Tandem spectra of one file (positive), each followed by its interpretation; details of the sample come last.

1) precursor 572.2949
strong (>30%): 184.0735 [C5H15NO4P+] 387.2892 [C25H39O3+]
medium (5-30%): 67.0545 [C5H7+] 79.0544 [C6H7+] 81.0700 [C6H9+] 86.0965 [C5H12N+] 88.0393 [C3H6NO2+] 91.0542 [C7H7+] 93.0699 [C7H9+] 95.0855 [C7H11+] 104.1069 [C5H14NO+] 105.0698 [C8H9+] 106.0498 [C3H8NO3+] 107.0855 [C8H11+] 119.0857 [C9H11+] 185.0770 186.0780 388.2928
A weak lead: LPS 22:5, C28H46NO9P, [M+H]+. This scan alone may not settle the call. Estimated probability 0.57. tR 211 s.

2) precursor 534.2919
strong (>30%): 104.1070 [C5H14NO+] 184.0735
medium (5-30%): 86.0964 [C5H12N+] 105.1105 475.2229 [C21H41KO7P+ (C3H9N lost)] 534.2952 [C24H50KNO7P+ precursor]
weak (<5%): 185.0766 476.2274
A weak lead: LPC 16:0, C24H50NO7P, [M+K]+. Estimated probability 0.56. tR 217 s.

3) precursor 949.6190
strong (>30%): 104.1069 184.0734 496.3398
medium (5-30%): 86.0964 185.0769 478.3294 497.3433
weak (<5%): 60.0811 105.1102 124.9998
Fragments with one fitting formula: 104.1069 C5H14NO+, 86.0964 C5H12N+. tR 218 s.

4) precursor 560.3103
strong (>30%): 86.0964 [C5H12N+] 104.1070 [C5H14NO+] 162.9555 [C2H5KO4P+] 501.2380 [C23H43KO7P+ (C3H9N lost)]
medium (5-30%): 105.1104 184.0761 [C12H10NO+] 502.2413 503.2851 560.3116 [C26H52KNO7P+ precursor]
weak (<5%): 339.2949 485.3106
Likely formula C26H52NO7P ([M+K]+, ion C26H52KNO7P+). Class: Glycerophospholipids. Estimated probability 0.91. tR 224 s.

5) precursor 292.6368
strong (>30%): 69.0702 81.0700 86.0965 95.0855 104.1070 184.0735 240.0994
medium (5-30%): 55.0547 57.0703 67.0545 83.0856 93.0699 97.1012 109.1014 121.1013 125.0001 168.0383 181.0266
Fragments with one fitting formula: 86.0965 C5H12N+, 83.0856 C6H11+, 81.0700 C6H9+, 69.0702 C5H9+, 67.0545 C5H7+, 57.0703 C4H9+, 55.0547 C4H7+. tR 229 s.

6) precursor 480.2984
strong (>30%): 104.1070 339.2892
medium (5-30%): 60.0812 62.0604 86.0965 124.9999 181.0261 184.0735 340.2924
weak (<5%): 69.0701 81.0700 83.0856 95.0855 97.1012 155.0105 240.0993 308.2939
Fragments with one fitting formula: 104.1070 C5H14NO+, 86.0965 C5H12N+, 62.0604 C2H8NO+, 60.0812 C3H10N+. tR 231 s.

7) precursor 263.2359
strong (>30%): 81.0700 [C6H9+] 95.0855 [C7H11+] 109.1013 [C8H13+] 245.2259 [C18H29+ (H2O lost)] 263.2364 [C18H31O+ precursor]
medium (5-30%): 67.0545 [C5H7+] 93.0698 [C7H9+] 107.0868 119.0870 121.1013 [C9H13+] 123.1171 [C9H15+] 133.1031 135.1170 [C10H15+] 147.1185 149.1344 161.1348 163.1504 246.2332 [C18H30+•]
The ion is C18H31O+. Class: Fatty Acyls. Estimated probability 1.00. tR 235 s.

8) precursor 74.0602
strong (>30%): 56.0499 [C3H6N+ (H2O lost)] 74.0602 [C3H8NO+ precursor]
medium (5-30%): 57.0339 [C3H5O+ (NH3 lost)] 57.0451 58.0291 [C2H4NO+ (CH4 lost)]
weak (<5%): 57.0537 59.5219 71.0300
The ion is C3H8NO+. May be an in-source fragment. Estimated probability 1.00. tR 236 s.

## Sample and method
Species: Mus musculus
Acquired on: Q-Exactive
Preparation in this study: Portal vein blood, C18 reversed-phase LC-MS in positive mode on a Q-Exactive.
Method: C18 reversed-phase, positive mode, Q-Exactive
Genotype: LDLR knockout
Material: portal vein blood
Treatment: air (control)
Medium: high-fat diet
Latitude and longitude as deposited: 32.84 N, 117.26 W
Time: 6 weeks
Study: Mouse Blood Metabolites
